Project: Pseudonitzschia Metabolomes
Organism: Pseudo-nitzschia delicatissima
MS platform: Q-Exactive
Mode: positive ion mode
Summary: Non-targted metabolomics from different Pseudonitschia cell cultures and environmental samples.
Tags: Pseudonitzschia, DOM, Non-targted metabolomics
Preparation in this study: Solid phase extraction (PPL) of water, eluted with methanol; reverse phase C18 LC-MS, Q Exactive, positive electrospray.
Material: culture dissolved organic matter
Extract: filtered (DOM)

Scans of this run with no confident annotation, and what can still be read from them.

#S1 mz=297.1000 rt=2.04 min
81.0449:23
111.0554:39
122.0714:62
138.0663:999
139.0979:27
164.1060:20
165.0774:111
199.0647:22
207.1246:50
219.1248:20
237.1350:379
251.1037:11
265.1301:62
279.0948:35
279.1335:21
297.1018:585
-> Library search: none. No formula scored well. Low-mass fragments fit 138.0663 C6H8N3O+, 122.0714 C6H8N3+.

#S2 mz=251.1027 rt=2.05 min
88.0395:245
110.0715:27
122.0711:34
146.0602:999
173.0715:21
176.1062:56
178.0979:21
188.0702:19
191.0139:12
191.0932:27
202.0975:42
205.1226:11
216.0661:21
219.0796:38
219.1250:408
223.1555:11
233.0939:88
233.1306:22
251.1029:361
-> Best ion formula, uncertain: C12H15N2O4+. This scan alone may not settle the call. (p = 0.77).
Ranked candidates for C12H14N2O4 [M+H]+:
- 2-acetamido-4-(2-aminophenyl)-4-oxobutanoic acid, CC(=O)NC(CC(=O)c1ccccc1N)C(=O)O, p=0.10
- none of these, p=0.90
Peak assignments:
- 251.1029 = precursor
- 146.0602 = C9H8NO+ loss of C3H7NO3
- 88.0395 = C3H6NO2+ loss of C9H9NO2

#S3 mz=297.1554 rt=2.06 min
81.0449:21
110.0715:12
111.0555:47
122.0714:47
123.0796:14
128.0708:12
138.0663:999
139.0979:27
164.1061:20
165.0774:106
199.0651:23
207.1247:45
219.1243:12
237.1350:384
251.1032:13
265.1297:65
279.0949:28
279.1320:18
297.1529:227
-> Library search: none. Tentative formulas, best first: C13H21N4O4+, score 0.47. Losses from the precursor: C2H4O2 to 237.1350. Low-mass fragments fit 138.0663 C6H8N3O+.

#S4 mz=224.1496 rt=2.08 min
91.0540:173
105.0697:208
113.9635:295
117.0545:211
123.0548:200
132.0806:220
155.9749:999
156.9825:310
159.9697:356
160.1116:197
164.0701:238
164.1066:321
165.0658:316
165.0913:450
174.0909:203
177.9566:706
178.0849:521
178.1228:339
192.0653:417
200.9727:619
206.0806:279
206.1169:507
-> Best ion formula, uncertain: C9H22NO5+. This ion alone may not settle the call.

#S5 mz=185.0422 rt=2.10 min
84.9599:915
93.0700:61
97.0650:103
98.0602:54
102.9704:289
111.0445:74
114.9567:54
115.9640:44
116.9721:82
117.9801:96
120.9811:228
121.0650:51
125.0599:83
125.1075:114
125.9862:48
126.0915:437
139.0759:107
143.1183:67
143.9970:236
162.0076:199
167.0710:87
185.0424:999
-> Best ion formula, uncertain: C6H10NaO5+. The call may need more than this one scan. Some main peaks are unassigned, so the spectrum may be mixed.

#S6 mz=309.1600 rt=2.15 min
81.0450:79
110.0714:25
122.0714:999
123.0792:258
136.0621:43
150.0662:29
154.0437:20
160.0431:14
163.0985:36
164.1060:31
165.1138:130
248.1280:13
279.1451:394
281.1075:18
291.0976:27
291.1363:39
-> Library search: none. No formula scored well. Low-mass fragments fit 165.1138 C8H13N4+, 122.0714 C6H8N3+, 81.0450 C4H5N2+.

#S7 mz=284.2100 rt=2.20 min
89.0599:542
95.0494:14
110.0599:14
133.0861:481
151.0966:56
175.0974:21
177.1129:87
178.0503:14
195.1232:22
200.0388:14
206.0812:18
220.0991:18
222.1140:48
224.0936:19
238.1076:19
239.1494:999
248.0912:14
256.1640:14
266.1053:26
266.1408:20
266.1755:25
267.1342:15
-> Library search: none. No formula scored well.

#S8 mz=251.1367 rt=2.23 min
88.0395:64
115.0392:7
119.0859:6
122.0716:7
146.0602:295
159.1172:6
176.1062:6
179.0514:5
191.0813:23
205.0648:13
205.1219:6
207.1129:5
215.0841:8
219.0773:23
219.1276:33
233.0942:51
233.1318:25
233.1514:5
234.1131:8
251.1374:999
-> Likely formula C11H20N2O3 ([M+Na]+, ion C11H20N2NaO3+). Class: Carboxylic acids and derivatives. This ion alone may not settle the call. (p = 0.88).
Peak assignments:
- 251.1374 = precursor
- 146.0602 = C9H8NO+ loss of C2H12NNaO2
- 88.0395 = C3H6NO2+ loss of C8H14NNaO

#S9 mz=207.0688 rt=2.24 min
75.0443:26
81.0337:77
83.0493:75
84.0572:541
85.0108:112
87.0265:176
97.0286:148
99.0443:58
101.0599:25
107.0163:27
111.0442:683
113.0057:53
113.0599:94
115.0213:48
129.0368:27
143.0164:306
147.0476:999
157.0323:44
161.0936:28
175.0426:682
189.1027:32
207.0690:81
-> Likely formula C8H14O4S ([M+H]+, ion C8H15O4S+). (p = 0.89).
Peak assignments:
- 207.0690 = precursor
- 175.0426 = C7H11O3S+ loss of CH4O
- 157.0323 = C7H9O2S+ loss of CH6O2
- 147.0476 = C6H11O2S+ loss of C2H4O2
- 143.0164 = C6H7O2S+ loss of C2H8O2
- 115.0213 = C5H7OS+ loss of C3H8O3
- 113.0599 = C6H9O2+ loss of C2H6O2S
- 113.0057 = C5H5OS+ loss of C3H10O3
- 111.0442 = C6H7O2+ loss of C2H8O2S
- 99.0443 = C5H7O2+ loss of C3H8O2S
- 97.0286 = C5H5O2+ loss of C3H10O2S
- 87.0265 = C4H7S+ loss of C4H8O4
- 85.0108 = C4H5S+ loss of C4H10O4
- 83.0493 = C5H7O+ loss of C3H8O3S
- 81.0337 = C5H5O+ loss of C3H10O3S

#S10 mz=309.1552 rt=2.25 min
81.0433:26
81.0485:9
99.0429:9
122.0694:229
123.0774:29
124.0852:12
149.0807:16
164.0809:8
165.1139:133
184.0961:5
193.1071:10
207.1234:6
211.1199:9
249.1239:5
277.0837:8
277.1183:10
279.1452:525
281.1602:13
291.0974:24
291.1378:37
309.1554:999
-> Best ion formula, uncertain: C14H21N4O4+. (p = 0.85).
Peak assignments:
- 309.1554 = precursor
- 279.1452 = C13H19N4O3+ loss of CH2O
- 165.1139 = C8H13N4+ loss of C6H8O4
- 123.0774 = C3H11N2O3+ loss of C11H10N2O

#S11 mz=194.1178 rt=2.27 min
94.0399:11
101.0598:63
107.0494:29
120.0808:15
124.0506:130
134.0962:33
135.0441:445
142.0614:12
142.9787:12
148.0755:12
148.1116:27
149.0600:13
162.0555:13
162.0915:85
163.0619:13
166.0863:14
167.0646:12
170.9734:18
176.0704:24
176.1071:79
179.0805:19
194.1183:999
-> Likely formula C11H15NO2 ([M+H]+, ion C11H16NO2+). (p = 0.74).
Peak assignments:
- 194.1183 = precursor
- 176.1071 = C11H14NO+ loss of H2O
- 162.0915 = C10H12NO+ loss of CH4O
- 148.1116 = C10H14N+ loss of CH2O2
- 135.0441 = C8H7O2+ loss of C3H9N
- 134.0962 = C9H12N+ loss of C2H4O2
- 107.0494 = C7H7O+ loss of C4H9NO
- 101.0598 = C5H9O2+ loss of C6H7N

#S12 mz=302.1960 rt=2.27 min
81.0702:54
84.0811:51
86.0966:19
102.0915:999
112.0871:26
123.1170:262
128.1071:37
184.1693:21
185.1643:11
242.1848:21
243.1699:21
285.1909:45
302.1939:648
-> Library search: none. Tentative formulas, best first: C15H28NO5+, score 0.83. Top candidate: [M+H]+ of C15H27NO5. If C15H28NO5+: fragments: 123.1170 C9H15+, 102.0915 C5H12NO+, 84.0811 C5H10N+, 81.0702 C6H9+.

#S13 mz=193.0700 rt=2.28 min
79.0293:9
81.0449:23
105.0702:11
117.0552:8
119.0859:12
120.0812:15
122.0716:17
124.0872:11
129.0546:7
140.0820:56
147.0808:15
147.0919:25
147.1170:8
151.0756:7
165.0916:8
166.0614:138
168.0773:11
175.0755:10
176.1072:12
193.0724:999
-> Likely formula C8H8N4O2 ([M+H]+, ion C8H9N4O2+). (p = 0.88).
Peak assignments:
- 193.0724 = precursor
- 166.0614 = C7H8N3O2+ loss of HCN
- 122.0716 = C6H8N3+ loss of C2HNO2
- 81.0449 = C4H5N2+ loss of C4H4N2O2
- 79.0293 = C4H3N2+ loss of C4H6N2O2

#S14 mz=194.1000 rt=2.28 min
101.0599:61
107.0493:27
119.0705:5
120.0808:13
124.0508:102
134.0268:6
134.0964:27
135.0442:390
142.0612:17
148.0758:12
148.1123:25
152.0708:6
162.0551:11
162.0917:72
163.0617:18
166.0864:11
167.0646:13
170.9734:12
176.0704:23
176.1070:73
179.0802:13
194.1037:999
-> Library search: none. No formula scored well. Low-mass fragments fit 148.1123 C10H14N+, 134.0964 C9H12N+.

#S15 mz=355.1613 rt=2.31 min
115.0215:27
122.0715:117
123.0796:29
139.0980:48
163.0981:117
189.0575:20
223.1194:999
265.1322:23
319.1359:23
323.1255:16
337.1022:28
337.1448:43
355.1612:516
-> Best ion formula, uncertain: C15H23N4O6+. (p = 0.61).
Peak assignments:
- 355.1612 = precursor
- 223.1194 = C10H15N4O2+ loss of C5H8O4
- 163.0981 = C8H11N4+ loss of C7H12O6
- 139.0980 = C6H11N4+
- 122.0715 = C6H8N3+

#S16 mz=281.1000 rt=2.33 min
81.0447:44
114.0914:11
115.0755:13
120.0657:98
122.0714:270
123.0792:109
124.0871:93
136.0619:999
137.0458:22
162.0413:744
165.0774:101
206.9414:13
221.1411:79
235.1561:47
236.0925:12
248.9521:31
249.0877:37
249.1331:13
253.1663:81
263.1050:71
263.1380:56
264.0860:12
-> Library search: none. Tentative formulas, best first: C10H13N6O4+, score 0.17. Low-mass fragments fit 162.0413 C6H4N5O+, 136.0619 C5H6N5+, 124.0871 C6H10N3+, 122.0714 C6H8N3+, 120.0657 C4H10NO3+. Often a marker: 136.0619 (protonated adenine); isomers are possible.

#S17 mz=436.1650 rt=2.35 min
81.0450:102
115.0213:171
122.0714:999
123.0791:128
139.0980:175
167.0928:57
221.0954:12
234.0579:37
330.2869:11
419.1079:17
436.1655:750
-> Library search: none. Tentative formulas, best first: C19H26N5O5S+, score 0.42. Low-mass fragments fit 167.0928 C7H11N4O+, 139.0980 C6H11N4+, 122.0714 C6H8N3+, 81.0450 C4H5N2+.

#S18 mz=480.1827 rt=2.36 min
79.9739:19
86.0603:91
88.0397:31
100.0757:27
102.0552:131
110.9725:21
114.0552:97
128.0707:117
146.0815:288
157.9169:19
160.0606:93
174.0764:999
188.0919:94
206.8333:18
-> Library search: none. Tentative formulas, best first: C18H30N3O12+, score 0.80. Top candidate: [M+H]+ of C18H29N3O12. If C18H30N3O12+: peaks explained: 188.0919 C8H14NO4+, 174.0764 C7H12NO4+, 160.0606 C6H10NO4+, 146.0815 C6H12NO3+, 128.0707 C6H10NO2+, 114.0552 C5H8NO2+, 102.0552 C4H8NO2+, 86.0603 C4H8NO+.

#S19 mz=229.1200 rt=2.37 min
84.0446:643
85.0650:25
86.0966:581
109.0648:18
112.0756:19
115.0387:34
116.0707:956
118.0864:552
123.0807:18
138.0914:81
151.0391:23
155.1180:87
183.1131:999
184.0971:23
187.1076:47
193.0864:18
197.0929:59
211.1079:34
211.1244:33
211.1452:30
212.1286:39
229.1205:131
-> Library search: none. No formula scored well. Low-mass fragments fit 155.1180 C8H15N2O+, 138.0914 C8H12NO+, 118.0864 C5H12NO2+, 116.0707 C5H10NO2+, 86.0966 C5H12N+, 84.0446 C4H6NO+. Often a marker: 86.0966 (leucine or isoleucine immonium), 84.0446 (glutamate or glutamine fragment); isomers are possible.

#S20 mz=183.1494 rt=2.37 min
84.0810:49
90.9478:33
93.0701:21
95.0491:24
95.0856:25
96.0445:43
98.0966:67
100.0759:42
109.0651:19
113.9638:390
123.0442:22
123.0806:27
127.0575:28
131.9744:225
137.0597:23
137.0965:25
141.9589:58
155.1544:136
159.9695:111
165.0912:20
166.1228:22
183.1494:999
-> Best ion formula, uncertain: C10H19N2O+. The call may need more than this one scan.

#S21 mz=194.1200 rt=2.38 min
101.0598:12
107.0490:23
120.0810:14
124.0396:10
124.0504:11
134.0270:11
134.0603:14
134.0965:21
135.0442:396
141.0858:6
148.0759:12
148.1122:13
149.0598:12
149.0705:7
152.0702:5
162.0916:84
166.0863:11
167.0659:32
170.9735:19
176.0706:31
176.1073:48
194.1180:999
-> Likely formula C11H15NO2 ([M+H]+, ion C11H16NO2+). (p = 0.81).
Peak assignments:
- 194.1180 = precursor
- 176.1073 = C11H14NO+ loss of H2O
- 162.0916 = C10H12NO+ loss of CH4O
- 135.0442 = C8H7O2+ loss of C3H9N
- 134.0965 = C9H12N+ loss of C2H4O2
- 107.0490 = C7H7O+ loss of C4H9NO

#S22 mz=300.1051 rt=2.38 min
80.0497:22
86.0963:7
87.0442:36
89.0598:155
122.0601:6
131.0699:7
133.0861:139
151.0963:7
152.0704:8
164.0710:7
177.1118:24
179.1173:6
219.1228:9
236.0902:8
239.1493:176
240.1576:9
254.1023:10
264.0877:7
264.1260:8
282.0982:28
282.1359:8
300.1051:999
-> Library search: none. No formula scored well. Low-mass fragments fit 133.0861 C6H13O3+, 89.0598 C4H9O2+, 87.0442 C4H7O2+, 80.0497 C5H6N+. Often a marker: 133.0861 (polyethylene glycol unit), 89.0598 (polyethylene glycol unit); isomers are possible.
